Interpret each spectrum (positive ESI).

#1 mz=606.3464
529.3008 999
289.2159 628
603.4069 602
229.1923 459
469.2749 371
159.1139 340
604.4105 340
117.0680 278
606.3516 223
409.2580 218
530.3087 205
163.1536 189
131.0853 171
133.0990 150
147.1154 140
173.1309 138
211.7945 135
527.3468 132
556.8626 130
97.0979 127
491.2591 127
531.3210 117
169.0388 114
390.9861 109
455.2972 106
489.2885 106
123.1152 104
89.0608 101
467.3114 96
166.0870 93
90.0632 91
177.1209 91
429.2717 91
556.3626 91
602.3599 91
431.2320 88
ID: Best ion formula, uncertain: C29H52NO12+. This scan alone may not settle the call. Eluted at 6.0 min.

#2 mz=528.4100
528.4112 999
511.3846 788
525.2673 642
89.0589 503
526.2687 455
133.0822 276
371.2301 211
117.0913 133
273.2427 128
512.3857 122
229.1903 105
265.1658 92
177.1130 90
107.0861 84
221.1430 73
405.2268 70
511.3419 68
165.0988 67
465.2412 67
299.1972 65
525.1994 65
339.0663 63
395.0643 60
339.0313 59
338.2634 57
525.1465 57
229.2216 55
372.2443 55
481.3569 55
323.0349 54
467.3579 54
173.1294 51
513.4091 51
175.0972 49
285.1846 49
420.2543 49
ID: Ion C26H58NO9+, likely [M+NH4]+ of C26H54O9; structure open. Eluted at 5.9 min.

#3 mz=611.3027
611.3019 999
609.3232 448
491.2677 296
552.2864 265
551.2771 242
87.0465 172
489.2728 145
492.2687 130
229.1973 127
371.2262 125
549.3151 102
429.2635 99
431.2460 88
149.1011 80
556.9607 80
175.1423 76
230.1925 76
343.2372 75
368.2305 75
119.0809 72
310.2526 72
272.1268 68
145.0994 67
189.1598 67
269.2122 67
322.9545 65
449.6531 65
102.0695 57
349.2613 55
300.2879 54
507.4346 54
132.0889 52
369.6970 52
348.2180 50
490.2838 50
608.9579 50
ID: Best ion formula, uncertain: C29H48NaO12+. This scan alone may not settle the call. Eluted at 5.9 min.

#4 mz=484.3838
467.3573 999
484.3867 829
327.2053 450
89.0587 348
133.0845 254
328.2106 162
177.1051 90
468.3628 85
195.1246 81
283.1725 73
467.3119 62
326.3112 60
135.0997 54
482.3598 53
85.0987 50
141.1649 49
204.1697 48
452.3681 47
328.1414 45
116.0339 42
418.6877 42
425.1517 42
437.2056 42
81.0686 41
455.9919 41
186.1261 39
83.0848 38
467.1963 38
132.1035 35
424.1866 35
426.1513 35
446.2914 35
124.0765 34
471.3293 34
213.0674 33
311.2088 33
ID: Best ion formula, uncertain: C24H54NO8+. This scan alone may not settle the call. Confidence 0.73. Eluted at 5.9 min.
Peaks: 89.0587: C4H9O2+ | 467.3573: C24H51O8+ (NH3 lost) | 484.3867: precursor
Ranked candidates for C24H50O8 [M+NH4]+: 0.24 CCCCCCCCCCOCCOCCOCCOCCOCCOCCOCCO | 0.04 CCCCCCCCCCC(O)COCCOCCOCCOCCOCCOCCO | 0.72 not listed

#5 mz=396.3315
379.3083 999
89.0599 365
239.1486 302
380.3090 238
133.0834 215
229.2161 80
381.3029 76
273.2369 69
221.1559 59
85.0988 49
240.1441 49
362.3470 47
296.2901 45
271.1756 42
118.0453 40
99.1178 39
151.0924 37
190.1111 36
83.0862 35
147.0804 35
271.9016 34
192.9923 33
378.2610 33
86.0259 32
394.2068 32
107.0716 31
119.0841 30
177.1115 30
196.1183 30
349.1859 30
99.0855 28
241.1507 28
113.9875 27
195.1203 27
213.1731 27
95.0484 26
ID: The ion is C20H46NO6+. This scan alone may not settle the call. Eluted at 5.9 min.

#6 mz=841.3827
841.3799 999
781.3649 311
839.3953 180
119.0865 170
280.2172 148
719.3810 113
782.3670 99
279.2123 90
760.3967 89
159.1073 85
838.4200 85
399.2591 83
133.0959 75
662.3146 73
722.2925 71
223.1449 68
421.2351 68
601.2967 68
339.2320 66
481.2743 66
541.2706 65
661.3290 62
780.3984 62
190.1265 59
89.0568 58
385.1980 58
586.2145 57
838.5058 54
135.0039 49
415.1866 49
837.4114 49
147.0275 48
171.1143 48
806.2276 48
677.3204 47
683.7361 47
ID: Best ion formula, uncertain: C39H62NaO18+. Another ion of the same compound would help confirm this. Eluted at 6.0 min.

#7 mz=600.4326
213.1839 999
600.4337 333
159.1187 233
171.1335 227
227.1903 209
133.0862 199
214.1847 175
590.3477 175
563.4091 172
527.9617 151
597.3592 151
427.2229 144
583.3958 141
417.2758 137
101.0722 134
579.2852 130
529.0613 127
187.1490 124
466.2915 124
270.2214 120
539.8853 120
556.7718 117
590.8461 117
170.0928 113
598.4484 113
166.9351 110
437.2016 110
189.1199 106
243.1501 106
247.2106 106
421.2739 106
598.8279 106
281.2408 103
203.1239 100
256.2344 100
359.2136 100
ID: The ion is C29H62NO11+. This scan alone may not settle the call. Much of the strong signal is not assigned to this ion. Eluted at 5.9 min.

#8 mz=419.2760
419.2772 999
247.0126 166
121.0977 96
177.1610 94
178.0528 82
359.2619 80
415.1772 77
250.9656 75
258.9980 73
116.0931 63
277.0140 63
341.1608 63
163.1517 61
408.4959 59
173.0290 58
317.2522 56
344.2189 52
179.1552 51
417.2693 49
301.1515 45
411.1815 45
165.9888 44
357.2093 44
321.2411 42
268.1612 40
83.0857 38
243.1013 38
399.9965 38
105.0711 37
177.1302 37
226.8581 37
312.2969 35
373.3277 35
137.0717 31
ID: Best ion formula, uncertain: C25H39O5+. This scan alone may not settle the call. Eluted at 6.0 min.

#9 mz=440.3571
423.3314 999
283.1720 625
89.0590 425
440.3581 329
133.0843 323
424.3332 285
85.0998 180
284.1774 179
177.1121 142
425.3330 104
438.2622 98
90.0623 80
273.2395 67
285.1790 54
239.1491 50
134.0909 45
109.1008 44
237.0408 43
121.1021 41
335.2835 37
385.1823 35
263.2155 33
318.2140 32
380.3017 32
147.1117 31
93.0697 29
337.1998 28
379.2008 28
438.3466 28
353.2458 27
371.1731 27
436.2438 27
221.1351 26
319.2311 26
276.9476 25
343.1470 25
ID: The ion is C22H50NO7+. This scan alone may not settle the call. Eluted at 5.9 min.

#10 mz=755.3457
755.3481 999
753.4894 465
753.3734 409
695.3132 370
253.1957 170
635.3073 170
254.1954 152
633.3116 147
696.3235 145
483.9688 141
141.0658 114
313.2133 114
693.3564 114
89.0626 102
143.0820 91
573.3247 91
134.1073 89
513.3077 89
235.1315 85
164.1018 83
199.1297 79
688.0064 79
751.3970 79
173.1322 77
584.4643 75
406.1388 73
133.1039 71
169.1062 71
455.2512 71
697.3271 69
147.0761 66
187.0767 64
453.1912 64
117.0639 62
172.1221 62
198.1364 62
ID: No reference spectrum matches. No confident formula. Fragments with one fitting formula: 173.1322 C13H17+, 147.0761 C5H11N2O3+. Eluted at 5.9 min.

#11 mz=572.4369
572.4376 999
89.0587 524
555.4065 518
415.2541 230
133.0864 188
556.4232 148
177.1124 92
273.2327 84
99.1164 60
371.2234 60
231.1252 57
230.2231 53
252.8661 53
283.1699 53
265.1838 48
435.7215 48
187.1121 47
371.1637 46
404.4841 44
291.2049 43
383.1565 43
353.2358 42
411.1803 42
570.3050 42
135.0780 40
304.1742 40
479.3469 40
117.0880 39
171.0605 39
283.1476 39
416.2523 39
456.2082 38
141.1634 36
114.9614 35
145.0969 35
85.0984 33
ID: Best ion formula, uncertain: C28H62NO10+. Confidence 0.58. Eluted at 5.9 min.
Peaks: 89.0587: C4H9O2+ | 99.1164: C7H15+ | 133.0864: C6H13O3+ | 141.1634: C10H21+ | 177.1124: C8H17O4+ | 187.1121: C13H15O+ | 231.1252: C14H17NO2+• | 283.1699: C19H23O2+ | 304.1742: C14H26NO6+ | 415.2541: C18H39O10+ | 555.4065: C28H59O10+ (NH3 lost) | 572.4376: precursor
Ranked candidates for C28H58O10 [M+NH4]+: 0.21 CCCCCCCCCCOCCOCCOCCOCCOCCOCCOCCOCCOCCO | 0.79 not listed

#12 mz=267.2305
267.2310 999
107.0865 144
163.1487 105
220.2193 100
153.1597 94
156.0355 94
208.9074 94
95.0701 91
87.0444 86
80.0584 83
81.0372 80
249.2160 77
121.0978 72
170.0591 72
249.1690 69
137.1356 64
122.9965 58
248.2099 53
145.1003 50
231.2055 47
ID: The ion is C17H31O2+. This scan alone may not settle the call. Eluted at 5.9 min.

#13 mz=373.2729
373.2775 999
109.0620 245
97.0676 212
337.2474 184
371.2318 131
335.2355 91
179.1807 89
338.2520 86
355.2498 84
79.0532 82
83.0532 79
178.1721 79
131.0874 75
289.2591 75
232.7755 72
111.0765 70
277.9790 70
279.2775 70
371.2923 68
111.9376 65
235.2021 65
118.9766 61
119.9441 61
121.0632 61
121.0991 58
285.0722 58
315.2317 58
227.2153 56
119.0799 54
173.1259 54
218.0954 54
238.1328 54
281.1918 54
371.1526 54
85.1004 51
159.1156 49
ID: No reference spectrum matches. No confident formula. Mass differences fit C6H10O4 to 227.2153. Fragments with one fitting formula: 159.1156 C12H15+, 85.1004 C6H13+, 79.0532 C6H7+. Eluted at 5.9 min.

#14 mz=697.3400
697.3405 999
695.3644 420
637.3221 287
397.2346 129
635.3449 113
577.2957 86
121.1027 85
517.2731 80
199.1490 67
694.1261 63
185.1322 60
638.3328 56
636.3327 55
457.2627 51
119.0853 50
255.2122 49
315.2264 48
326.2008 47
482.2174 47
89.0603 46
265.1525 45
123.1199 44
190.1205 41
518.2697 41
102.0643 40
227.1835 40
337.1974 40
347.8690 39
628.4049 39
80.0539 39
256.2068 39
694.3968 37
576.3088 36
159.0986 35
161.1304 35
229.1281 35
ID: Best ion formula, uncertain: C33H54NaO14+. This scan alone may not settle the call. Eluted at 6.1 min.

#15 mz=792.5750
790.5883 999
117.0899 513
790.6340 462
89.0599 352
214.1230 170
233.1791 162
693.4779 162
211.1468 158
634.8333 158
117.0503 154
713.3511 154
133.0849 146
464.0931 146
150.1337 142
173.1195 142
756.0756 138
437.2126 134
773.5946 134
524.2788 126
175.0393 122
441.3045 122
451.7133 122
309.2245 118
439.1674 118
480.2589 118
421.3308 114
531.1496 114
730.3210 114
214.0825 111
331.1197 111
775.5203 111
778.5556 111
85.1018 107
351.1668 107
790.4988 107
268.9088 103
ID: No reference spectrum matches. No confident formula. Fragments with one fitting formula: 89.0599 C4H9O2+, 85.1018 C6H13+. Eluted at 5.8 min.

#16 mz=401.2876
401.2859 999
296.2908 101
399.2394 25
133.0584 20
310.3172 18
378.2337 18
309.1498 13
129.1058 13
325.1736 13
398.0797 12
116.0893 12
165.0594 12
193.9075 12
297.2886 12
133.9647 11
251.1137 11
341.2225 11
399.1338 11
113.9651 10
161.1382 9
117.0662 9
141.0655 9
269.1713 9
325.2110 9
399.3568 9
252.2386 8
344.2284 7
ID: The ion is C20H42NaO6+. Another ion of the same compound would help confirm this. Eluted at 5.8 min.

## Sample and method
Organism or sample type: Homo sapiens
MS platform: maXis impact HD
Preparation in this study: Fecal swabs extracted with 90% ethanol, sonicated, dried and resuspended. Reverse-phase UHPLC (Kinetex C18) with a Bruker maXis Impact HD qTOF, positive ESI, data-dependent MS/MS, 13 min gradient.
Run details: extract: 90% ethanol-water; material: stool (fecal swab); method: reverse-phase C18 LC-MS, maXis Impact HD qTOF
Dataset: American Gut Phase 1 - Metabolomics
Repository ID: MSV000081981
